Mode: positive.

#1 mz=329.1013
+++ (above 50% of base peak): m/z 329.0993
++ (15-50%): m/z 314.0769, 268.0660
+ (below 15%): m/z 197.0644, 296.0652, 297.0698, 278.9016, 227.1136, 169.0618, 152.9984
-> Ion formula probably C18H17O6+. Retention 367 s.

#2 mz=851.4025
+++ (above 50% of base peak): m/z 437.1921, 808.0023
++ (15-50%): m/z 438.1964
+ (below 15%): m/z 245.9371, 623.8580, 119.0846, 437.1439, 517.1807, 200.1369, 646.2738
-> Ion formula probably C48H60NaO12+. A better scan would help confirm this. Confidence 0.77. Retention 369 s.
Peak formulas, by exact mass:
- 119.0846 C9H11+

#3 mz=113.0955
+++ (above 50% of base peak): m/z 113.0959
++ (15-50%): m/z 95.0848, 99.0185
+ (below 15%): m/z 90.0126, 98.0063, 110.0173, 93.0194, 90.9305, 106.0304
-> Likely formula C7H12O ([M+H]+, ion C7H13O+). Retention 371 s.

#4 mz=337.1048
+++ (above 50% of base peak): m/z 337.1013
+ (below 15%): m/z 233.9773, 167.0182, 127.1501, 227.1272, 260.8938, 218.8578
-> Ion formula probably C18H18NaO5+. Another ion of the same compound would help confirm this. Retention 385 s.

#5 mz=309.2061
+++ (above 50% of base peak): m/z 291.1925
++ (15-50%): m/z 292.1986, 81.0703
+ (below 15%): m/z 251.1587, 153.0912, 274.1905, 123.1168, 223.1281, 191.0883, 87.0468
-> Likely formula C18H28O4 ([M+H]+, ion C18H29O4+). A better scan would help confirm this. Confidence 0.73. Retention 389 s.
Peak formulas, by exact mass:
- 81.0703 C6H9+
- 123.1168 C9H15+
- 153.0912 C9H13O2+
- 291.1925 C18H27O3+

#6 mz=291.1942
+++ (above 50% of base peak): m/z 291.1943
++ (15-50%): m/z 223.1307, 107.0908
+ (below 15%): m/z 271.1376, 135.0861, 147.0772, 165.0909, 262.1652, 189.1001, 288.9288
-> Ion formula probably C18H27O3+. A better scan would help confirm this. Retention 389 s.

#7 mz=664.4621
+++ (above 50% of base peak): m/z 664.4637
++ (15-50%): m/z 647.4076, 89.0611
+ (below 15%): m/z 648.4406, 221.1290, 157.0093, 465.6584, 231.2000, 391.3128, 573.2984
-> Composition C34H66NO11+; not identified further. A better scan would help confirm this. Retention 408 s.

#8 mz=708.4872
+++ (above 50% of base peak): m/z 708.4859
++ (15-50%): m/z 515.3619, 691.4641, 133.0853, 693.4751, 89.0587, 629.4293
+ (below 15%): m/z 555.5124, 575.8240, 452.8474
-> Composition C36H70NO12+; not identified further. A better scan would help confirm this. Retention 409 s.

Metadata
Source: Citrus sinensis
Acquired on: maXis 4G
Extract: ethanol (100%)
Material: leaf
Study: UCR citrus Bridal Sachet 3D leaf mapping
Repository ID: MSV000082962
